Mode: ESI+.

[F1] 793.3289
94.066|4 C6H8N+
122.060|14 C7H8NO+
140.070|21 C7H10NO2+
146.060|9 C9H8NO+
172.039|13 C10H6NO2+
174.055|12 C10H8NO2+
176.071|5 C10H10NO2+
204.065|25 C11H10NO3+
206.081|7 C11H12NO3+
225.103|5 C14H13N2O+
227.118|11 C14H15N2O+
269.128|7 C16H17N2O2+
271.107|5
283.108|8 C16H15N2O3+
284.115|5
285.122|5
287.139|24 C16H19N2O3+
313.118|21 C17H17N2O4+
331.129|5 C17H19N2O5+
331.168|5
344.176|4 C22H22N3O+
345.144|16 C18H21N2O5+
358.155|8 C22H20N3O2+
384.133|9
398.150|12 C24H20N3O3+
399.157|18 C24H21N3O3+•
400.165|25 C24H22N3O3+
414.181|6 C25H24N3O3+
417.169|5
418.176|6 C24H24N3O4+
440.159|4
458.171|18 C26H24N3O5+
459.178|9 C23H27N2O8+
599.249|100
600.253|8
631.276|13
Best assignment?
Tentatively Bn-NCC-2, C=CC1=C(C)C(Cc2[nH]c(C3c4[nH]c(Cc5[nH]c(C=O)c(C)c5CCOC5OC(CO)C(O)C(O)C5O)c(C)c4C(=O)C3C(=O)O)c(CCC(=O)O)c2C)NC1=O or a related isomer (C40H48N4O13, [M+H]+). Likely class: Tetrapyrroles and derivatives. Energy setting: 27.5.

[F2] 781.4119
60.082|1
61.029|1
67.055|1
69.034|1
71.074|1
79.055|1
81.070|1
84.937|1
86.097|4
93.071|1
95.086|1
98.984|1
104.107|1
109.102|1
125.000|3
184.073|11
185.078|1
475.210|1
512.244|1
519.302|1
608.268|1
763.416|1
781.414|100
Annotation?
Low-mass fragments fit 109.102 C8H13+, 104.107 C5H14NO+, 95.086 C7H11+, 86.097 C5H12N+, 81.070 C6H9+, 69.034 C4H5O+. Energy setting: 27.5.

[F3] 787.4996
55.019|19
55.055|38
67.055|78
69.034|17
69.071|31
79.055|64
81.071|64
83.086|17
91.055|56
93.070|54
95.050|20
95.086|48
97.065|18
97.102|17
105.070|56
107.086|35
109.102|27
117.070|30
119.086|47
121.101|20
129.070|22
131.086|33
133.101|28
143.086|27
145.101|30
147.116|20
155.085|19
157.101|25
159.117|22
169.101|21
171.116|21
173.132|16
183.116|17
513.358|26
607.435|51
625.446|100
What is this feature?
Low-mass fragments fit 169.101 C13H13+, 159.117 C12H15+, 157.101 C12H13+, 155.085 C12H11+, 145.101 C11H13+, 143.086 C11H11+, 133.101 C10H13+, 131.086 C10H11+, 129.070 C10H9+, 121.101 C9H13+, 119.086 C9H11+, 117.070 C9H9+, 109.102 C8H13+, 107.086 C8H11+, 105.070 C8H9+, 97.102 C7H13+, 97.065 C6H9O+, 95.086 C7H11+, 95.050 C6H7O+, 93.070 C7H9+, 91.055 C7H7+, 81.071 C6H9+, 79.055 C6H7+. Possible markers: 91.055 (benzyl or tropylium). Energy setting: 27.5.

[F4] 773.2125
57.034|2
61.029|3
71.050|10 C4H7O+
85.029|17 C4H5O2+
97.029|3
129.055|4 C6H9O3+
137.023|2
147.065|2
153.018|3
229.049|3
303.050|100 C15H11O7+
304.053|3
Best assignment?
Ion C33H41O21+, likely [M+H]+ of C33H40O21; structure open. Energy setting: 27.5.
Candidates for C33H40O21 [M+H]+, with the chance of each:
  CC1OC(OC2C(Oc3c(-c4ccc(O)c(O)c4)oc4cc(OC5OC(CO)C(O)C(O)C5O)cc(O)c4c3=O)OC(CO)C(O)C2O)C(O)C(O)C1O, p=0.08
  CC1OC(OCC2OC(Oc3c(-c4ccc(O)cc4)oc4cc(O)c(OC5OC(CO)C(O)C(O)C5O)c(O)c4c3=O)C(O)C(O)C2O)C(O)C(O)C1O, p=0.04
  CC1OC(OCC2OC(Oc3cc(O)c4c(=O)c(OC5OC(CO)C(O)C(O)C5O)c(-c5ccc(O)c(O)c5)oc4c3)C(O)C(O)C2O)C(O)C(O)C1O, p=0.03
  not listed, p=0.85

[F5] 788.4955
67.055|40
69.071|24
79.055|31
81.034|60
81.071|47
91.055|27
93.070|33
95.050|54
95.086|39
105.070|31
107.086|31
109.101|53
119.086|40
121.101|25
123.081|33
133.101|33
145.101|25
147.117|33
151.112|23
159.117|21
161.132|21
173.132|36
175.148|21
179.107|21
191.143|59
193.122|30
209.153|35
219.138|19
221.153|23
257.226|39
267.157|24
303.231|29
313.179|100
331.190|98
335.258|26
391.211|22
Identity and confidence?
Low-mass fragments fit 173.132 C13H17+, 161.132 C12H17+, 159.117 C12H15+, 151.112 C10H15O+, 147.117 C11H15+, 145.101 C11H13+, 133.101 C10H13+, 123.081 C8H11O+, 121.101 C9H13+, 119.086 C9H11+, 109.101 C8H13+, 107.086 C8H11+, 105.070 C8H9+, 95.086 C7H11+, 95.050 C6H7O+, 93.070 C7H9+, 91.055 C7H7+, 81.071 C6H9+, 81.034 C5H5O+, 79.055 C6H7+. Possible markers: 91.055 (benzyl or tropylium). Energy setting: 27.5.

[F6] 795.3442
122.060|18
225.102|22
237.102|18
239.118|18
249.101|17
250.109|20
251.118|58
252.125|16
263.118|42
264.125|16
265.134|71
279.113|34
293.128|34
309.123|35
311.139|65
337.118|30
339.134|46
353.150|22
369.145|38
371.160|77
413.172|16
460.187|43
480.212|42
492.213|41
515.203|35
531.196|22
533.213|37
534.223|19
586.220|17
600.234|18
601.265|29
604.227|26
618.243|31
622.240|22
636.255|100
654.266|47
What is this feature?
Low-mass fragments fit 122.060 C7H8NO+. Energy setting: 27.5.

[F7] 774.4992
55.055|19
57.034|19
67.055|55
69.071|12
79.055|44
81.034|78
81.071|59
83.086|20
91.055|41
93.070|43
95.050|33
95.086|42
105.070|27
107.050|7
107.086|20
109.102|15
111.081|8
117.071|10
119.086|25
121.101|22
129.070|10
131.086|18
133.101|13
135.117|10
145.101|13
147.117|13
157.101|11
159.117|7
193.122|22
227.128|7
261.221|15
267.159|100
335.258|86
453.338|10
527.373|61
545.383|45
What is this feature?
Low-mass fragments fit 159.117 C12H15+, 157.101 C12H13+, 147.117 C11H15+, 145.101 C11H13+, 135.117 C10H15+, 133.101 C10H13+, 131.086 C10H11+, 129.070 C10H9+, 121.101 C9H13+, 119.086 C9H11+, 111.081 C7H11O+, 109.102 C8H13+, 107.086 C8H11+, 107.050 C7H7O+, 105.070 C8H9+, 95.086 C7H11+, 95.050 C6H7O+, 93.070 C7H9+, 91.055 C7H7+, 83.086 C6H11+, 81.071 C6H9+, 81.034 C5H5O+. Possible markers: 91.055 (benzyl or tropylium). Energy setting: 27.5.

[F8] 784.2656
57.034|8 C3H5O+
61.029|5 C2H5O2+
69.034|10 C4H5O+
71.050|13 C4H7O+
73.029|37 C3H5O2+
83.050|9 C5H7O+
85.029|27 C4H5O2+
89.039|4
97.029|17 C5H5O2+
107.049|4
111.044|5 C6H7O2+
115.039|9 C5H7O3+
117.034|5 C8H5O+
122.060|5
129.055|6 C6H9O3+
133.049|4 C5H9O4+
134.060|5
135.044|10 C8H7O2+
137.059|5 C8H9O2+
145.029|9 C9H5O2+
150.055|28 C8H8NO2+
151.063|8
152.071|11 C8H10NO2+
163.039|100 C9H7O3+
164.071|10 C9H10NO2+
165.055|11 C9H9O3+
166.086|24 C9H12NO2+
168.065|5 C8H10NO3+
181.049|4
182.081|49 C9H12NO3+
194.081|12 C10H12NO3+
325.092|11 C15H17O8+
506.166|90 C24H28NO11+
507.169|5
652.223|13 C30H38NO15+
784.265|13 precursor
Which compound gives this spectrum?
Best ion formula, uncertain: C35H46NO19+. Energy setting: 27.5.

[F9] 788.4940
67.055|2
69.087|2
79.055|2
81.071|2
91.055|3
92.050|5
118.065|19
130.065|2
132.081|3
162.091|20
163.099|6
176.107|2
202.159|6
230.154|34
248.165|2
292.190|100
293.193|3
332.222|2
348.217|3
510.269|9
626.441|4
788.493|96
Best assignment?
Low-mass fragments fit 118.065 C8H8N+, 92.050 C6H6N+. Energy setting: 27.5.

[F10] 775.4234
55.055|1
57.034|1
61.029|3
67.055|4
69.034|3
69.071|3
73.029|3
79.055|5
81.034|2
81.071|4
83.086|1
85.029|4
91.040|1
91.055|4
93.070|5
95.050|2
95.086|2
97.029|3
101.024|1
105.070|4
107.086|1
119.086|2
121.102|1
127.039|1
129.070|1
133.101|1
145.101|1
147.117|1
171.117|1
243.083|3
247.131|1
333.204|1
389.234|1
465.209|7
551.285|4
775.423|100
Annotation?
Low-mass fragments fit 171.117 C13H15+, 147.117 C11H15+, 145.101 C11H13+, 133.101 C10H13+, 129.070 C10H9+, 127.039 C6H7O3+, 121.102 C9H13+, 119.086 C9H11+, 107.086 C8H11+, 105.070 C8H9+, 97.029 C5H5O2+, 95.086 C7H11+, 95.050 C6H7O+, 93.070 C7H9+, 91.055 C7H7+, 91.040 C3H7O3+, 73.029 C3H5O2+. Possible markers: 91.055 (benzyl or tropylium). Energy setting: 27.5.

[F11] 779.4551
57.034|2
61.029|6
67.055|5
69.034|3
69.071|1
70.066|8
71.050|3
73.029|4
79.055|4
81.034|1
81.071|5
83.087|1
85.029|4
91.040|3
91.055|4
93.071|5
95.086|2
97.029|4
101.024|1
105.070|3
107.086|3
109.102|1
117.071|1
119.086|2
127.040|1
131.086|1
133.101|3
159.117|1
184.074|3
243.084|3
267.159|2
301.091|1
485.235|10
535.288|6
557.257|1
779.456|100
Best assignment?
Low-mass fragments fit 159.117 C12H15+, 133.101 C10H13+, 131.086 C10H11+, 127.040 C6H7O3+, 109.102 C8H13+, 107.086 C8H11+, 105.070 C8H9+, 97.029 C5H5O2+, 95.086 C7H11+, 93.071 C7H9+, 91.055 C7H7+. Possible markers: 91.055 (benzyl or tropylium). Energy setting: 27.5.

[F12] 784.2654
55.019|2
57.034|8 C3H5O+
61.029|4 C2H5O2+
69.034|10 C4H5O+
71.013|3
71.050|15 C4H7O+
73.029|32 C3H5O2+
83.050|10 C5H7O+
85.029|32 C4H5O2+
89.039|3
94.066|3
97.029|15 C5H5O2+
99.045|2
110.060|4 C6H8NO+
111.044|8 C6H7O2+
115.039|9 C5H7O3+
117.034|8 C8H5O+
122.060|26 C7H8NO+
129.055|9 C6H9O3+
133.050|6 C5H9O4+
138.055|4
140.070|4 C7H10NO2+
145.028|29 C9H5O2+
147.065|4 C6H11O4+
149.059|4 C9H9O2+
150.055|21 C8H8NO2+
163.039|13 C9H7O3+
166.086|3
168.065|100 C8H10NO3+
177.055|73 C10H9O3+
182.081|6 C9H12NO3+
195.066|3
225.076|2
339.107|30 C16H19O8+
506.165|33 C24H28NO11+
652.222|3
What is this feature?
Ion C35H46NO19+, likely [M+H]+ of C35H45NO19; structure open. Energy setting: 27.5.

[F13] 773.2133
71.050|8 C4H7O+
85.029|12 C4H5O2+
129.055|2
137.023|2
153.018|3
229.049|3
257.045|2
303.050|100 C15H11O7+
304.053|4
465.103|19 C21H21O12+
Identity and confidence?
Ion C33H41O21+, likely [M+H]+ of C33H40O21; structure open. Energy setting: 27.5.
Candidates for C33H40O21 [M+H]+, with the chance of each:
  CC1OC(OC2C(Oc3c(-c4ccc(O)c(O)c4)oc4cc(OC5OC(CO)C(O)C(O)C5O)cc(O)c4c3=O)OC(CO)C(O)C2O)C(O)C(O)C1O, p=0.08
  CC1OC(OCC2OC(Oc3c(-c4ccc(O)cc4)oc4cc(O)c(OC5OC(CO)C(O)C(O)C5O)c(O)c4c3=O)C(O)C(O)C2O)C(O)C(O)C1O, p=0.04
  CC1OC(OCC2OC(Oc3cc(O)c4c(=O)c(OC5OC(CO)C(O)C(O)C5O)c(-c5ccc(O)c(O)c5)oc4c3)C(O)C(O)C2O)C(O)C(O)C1O, p=0.03
  not listed, p=0.85

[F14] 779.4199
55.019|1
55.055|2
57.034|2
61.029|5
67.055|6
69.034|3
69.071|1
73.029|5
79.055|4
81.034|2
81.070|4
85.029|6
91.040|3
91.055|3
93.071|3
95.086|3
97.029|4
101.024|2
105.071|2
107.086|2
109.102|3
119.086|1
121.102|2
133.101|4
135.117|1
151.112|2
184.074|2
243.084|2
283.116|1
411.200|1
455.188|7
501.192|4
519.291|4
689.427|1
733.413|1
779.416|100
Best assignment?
Low-mass fragments fit 151.112 C10H15O+, 135.117 C10H15+, 133.101 C10H13+, 121.102 C9H13+, 119.086 C9H11+, 109.102 C8H13+, 107.086 C8H11+, 105.071 C8H9+, 101.024 C4H5O3+, 97.029 C5H5O2+, 95.086 C7H11+, 91.040 C3H7O3+, 85.029 C4H5O2+, 81.070 C6H9+. Energy setting: 27.5.

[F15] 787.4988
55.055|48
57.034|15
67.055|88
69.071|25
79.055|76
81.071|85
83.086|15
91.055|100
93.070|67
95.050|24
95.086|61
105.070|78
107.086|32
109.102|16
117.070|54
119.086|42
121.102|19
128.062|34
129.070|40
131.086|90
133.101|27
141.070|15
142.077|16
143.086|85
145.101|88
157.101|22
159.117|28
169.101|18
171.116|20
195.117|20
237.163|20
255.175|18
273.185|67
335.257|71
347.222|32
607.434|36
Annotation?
Low-mass fragments fit 169.101 C13H13+, 159.117 C12H15+, 157.101 C12H13+, 145.101 C11H13+, 143.086 C11H11+, 141.070 C11H9+, 133.101 C10H13+, 131.086 C10H11+, 129.070 C10H9+, 121.102 C9H13+, 119.086 C9H11+, 117.070 C9H9+, 109.102 C8H13+, 107.086 C8H11+, 105.070 C8H9+, 95.086 C7H11+, 95.050 C6H7O+, 93.070 C7H9+, 91.055 C7H7+, 83.086 C6H11+, 81.071 C6H9+, 79.055 C6H7+. Possible markers: 91.055 (benzyl or tropylium). Energy setting: 27.5.

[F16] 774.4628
55.055|13 C4H7+
57.034|13 C3H5O+
67.055|59 C5H7+
69.071|16 C5H9+
79.055|30 C6H7+
81.071|54 C6H9+
83.050|6 C5H7O+
83.086|8 C6H11+
85.065|6 C5H9O+
91.055|55 C7H7+
93.070|40 C7H9+
95.050|10 C6H7O+
95.086|33 C7H11+
105.070|38 C8H9+
107.086|39 C8H11+
109.101|52 C8H13+
117.070|9 C9H9+
119.086|16 C9H11+
121.101|14 C9H13+
123.117|13 C9H15+
131.085|9 C10H11+
133.101|96 C10H13+
135.117|8 C10H15+
143.086|6 C11H11+
151.112|43 C10H15O+
161.096|22 C11H13O+
169.122|7 C10H17O2+
179.107|18 C11H15O2+
215.128|24 C11H19O4+
253.143|21 C14H21O4+
261.221|18 C18H29O+
271.154|9 C14H23O5+
317.159|100 C15H25O7+
335.258|98 C21H35O3+
531.368|6 C32H51O6+
577.374|34 C33H53O8+
Best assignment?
Ion C39H68NO14+, likely [M+NH4]+ of C39H64O14; structure open. Energy setting: 27.5.

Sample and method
Study organism: Leonurus japonicus
Instrument: Q Exactive
Project: Reference metabolome of Leonurus japonicus, several tissues, redundant spectra removed
